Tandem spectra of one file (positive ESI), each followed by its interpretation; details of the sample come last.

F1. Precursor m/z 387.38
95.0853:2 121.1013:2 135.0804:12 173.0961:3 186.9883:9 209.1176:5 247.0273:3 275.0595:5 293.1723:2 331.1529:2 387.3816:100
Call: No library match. No formula scored well. Low-mass fragments fit 121.1013 C9H13+, 95.0853 C7H11+. Elutes at 632 s.

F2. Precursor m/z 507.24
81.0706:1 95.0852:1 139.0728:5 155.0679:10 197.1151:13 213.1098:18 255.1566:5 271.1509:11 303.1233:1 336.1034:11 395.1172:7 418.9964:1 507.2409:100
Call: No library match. No formula scored well. Low-mass fragments fit 95.0852 C7H11+, 81.0706 C6H9+. Elutes at 630 s.

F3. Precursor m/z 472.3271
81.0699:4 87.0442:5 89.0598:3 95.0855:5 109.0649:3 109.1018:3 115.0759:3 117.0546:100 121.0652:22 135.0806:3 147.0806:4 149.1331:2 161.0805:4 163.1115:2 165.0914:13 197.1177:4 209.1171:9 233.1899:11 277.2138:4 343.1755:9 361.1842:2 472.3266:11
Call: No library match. No formula scored well. Low-mass fragments fit 121.0652 C8H9O+, 117.0546 C5H9O3+, 87.0442 C4H7O2+. Elutes at 645 s.

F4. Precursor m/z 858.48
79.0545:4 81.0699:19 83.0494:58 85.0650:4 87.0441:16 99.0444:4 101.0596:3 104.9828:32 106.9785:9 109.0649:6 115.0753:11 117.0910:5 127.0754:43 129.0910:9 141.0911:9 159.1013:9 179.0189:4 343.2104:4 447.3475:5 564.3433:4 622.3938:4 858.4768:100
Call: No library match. No formula scored well. Low-mass fragments fit 141.0911 C8H13O2+, 127.0754 C7H11O2+, 109.0649 C7H9O+, 99.0444 C5H7O2+, 87.0441 C4H7O2+, 85.0650 C5H9O+, 83.0494 C5H7O+, 81.0699 C6H9+, 79.0545 C6H7+. Elutes at 638 s.

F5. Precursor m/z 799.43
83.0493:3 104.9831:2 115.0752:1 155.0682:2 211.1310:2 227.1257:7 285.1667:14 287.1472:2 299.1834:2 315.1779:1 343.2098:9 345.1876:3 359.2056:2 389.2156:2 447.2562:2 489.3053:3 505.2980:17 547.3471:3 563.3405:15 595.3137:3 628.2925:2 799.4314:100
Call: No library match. No formula scored well. Low-mass fragments fit 83.0493 C5H7O+. Elutes at 633 s.

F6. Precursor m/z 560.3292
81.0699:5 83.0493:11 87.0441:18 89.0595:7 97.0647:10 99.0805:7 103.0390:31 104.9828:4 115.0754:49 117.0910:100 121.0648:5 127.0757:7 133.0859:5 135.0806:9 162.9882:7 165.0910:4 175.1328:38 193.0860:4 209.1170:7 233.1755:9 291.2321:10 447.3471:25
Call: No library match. No formula scored well. Low-mass fragments fit 135.0806 C9H11O+, 127.0757 C7H11O2+, 117.0910 C6H13O2+, 115.0754 C6H11O2+, 103.0390 C4H7O3+, 99.0805 C6H11O+, 89.0595 C4H9O2+, 87.0441 C4H7O2+, 83.0493 C5H7O+. Elutes at 638 s.

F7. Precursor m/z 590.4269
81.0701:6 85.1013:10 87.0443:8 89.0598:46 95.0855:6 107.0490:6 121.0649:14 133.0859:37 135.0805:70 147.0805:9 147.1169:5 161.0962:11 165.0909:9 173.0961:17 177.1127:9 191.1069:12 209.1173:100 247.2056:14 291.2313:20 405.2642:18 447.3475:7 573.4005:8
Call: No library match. No formula scored well. Low-mass fragments fit 147.1169 C11H15+, 135.0805 C9H11O+, 133.0859 C6H13O3+, 121.0649 C8H9O+, 95.0855 C7H11+, 89.0598 C4H9O2+, 87.0443 C4H7O2+, 85.1013 C6H13+, 81.0701 C6H9+. Elutes at 639 s.

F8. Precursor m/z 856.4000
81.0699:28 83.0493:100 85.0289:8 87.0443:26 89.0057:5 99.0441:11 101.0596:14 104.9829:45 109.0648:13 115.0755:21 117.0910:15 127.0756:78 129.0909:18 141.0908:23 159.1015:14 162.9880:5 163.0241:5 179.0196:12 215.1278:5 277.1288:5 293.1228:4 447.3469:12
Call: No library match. No formula scored well. Low-mass fragments fit 127.0756 C7H11O2+, 117.0910 C6H13O2+, 115.0755 C6H11O2+, 109.0648 C7H9O+, 99.0441 C5H7O2+, 87.0443 C4H7O2+, 85.0289 C4H5O2+, 83.0493 C5H7O+, 81.0699 C6H9+. Elutes at 640 s.

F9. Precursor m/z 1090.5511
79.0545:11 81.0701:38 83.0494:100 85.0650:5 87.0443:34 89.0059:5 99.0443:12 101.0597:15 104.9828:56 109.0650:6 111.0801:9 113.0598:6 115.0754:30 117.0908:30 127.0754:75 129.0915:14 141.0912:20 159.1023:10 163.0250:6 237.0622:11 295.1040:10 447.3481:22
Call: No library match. No formula scored well. Low-mass fragments fit 159.1023 C8H15O3+, 141.0912 C8H13O2+, 129.0915 C7H13O2+, 127.0754 C7H11O2+, 115.0754 C6H11O2+, 113.0598 C6H9O2+, 109.0650 C7H9O+, 101.0597 C5H9O2+, 99.0443 C5H7O2+, 87.0443 C4H7O2+, 85.0650 C5H9O+, 83.0494 C5H7O+, 81.0701 C6H9+, 79.0545 C6H7+. Elutes at 635 s.

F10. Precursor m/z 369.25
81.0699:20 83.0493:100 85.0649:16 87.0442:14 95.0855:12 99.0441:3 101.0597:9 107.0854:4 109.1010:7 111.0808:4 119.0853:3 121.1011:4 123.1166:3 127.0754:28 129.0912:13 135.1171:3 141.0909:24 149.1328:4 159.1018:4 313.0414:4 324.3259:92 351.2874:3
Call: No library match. No formula scored well. Low-mass fragments fit 129.0912 C7H13O2+, 127.0754 C7H11O2+, 109.1010 C8H13+, 101.0597 C5H9O2+, 95.0855 C7H11+, 87.0442 C4H7O2+, 85.0649 C5H9O+, 83.0493 C5H7O+, 81.0699 C6H9+. Elutes at 645 s.

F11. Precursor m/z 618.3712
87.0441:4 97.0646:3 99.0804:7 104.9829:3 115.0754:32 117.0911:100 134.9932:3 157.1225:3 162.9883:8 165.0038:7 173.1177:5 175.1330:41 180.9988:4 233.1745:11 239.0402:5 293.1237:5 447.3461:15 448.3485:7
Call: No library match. No formula scored well. Low-mass fragments fit 117.0911 C6H13O2+, 115.0754 C6H11O2+. Elutes at 644 s.

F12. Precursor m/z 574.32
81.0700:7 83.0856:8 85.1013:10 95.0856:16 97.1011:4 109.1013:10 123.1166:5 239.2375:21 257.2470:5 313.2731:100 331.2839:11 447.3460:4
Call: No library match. No formula scored well. Low-mass fragments fit 109.1013 C8H13+, 95.0856 C7H11+, 85.1013 C6H13+, 83.0856 C6H11+, 81.0700 C6H9+. Elutes at 647 s.

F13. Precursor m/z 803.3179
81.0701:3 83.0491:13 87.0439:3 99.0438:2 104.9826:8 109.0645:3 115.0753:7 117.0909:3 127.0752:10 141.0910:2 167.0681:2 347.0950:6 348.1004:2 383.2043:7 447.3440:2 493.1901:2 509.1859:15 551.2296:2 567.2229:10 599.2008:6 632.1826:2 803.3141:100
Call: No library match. No formula scored well. Low-mass fragments fit 87.0439 C4H7O2+, 83.0491 C5H7O+, 81.0701 C6H9+. Elutes at 630 s.

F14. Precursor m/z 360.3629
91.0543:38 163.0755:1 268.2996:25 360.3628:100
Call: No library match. No formula scored well. Low-mass fragments fit 91.0543 C7H7+. Elutes at 629 s.

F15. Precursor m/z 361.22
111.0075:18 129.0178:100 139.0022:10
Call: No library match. No formula scored well. Low-mass fragments fit 111.0075 C5H3O3+. Elutes at 630 s.

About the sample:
Source given for the study: environmental samples
Instrument: Q Exactive
Preparation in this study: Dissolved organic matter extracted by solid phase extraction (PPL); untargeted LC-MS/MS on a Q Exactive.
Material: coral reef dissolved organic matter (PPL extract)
Setting: coral reef incubation experiment
Extract: solid phase extraction PPL
Project: Coral reef DOM - REACTOME Hawaii 2017
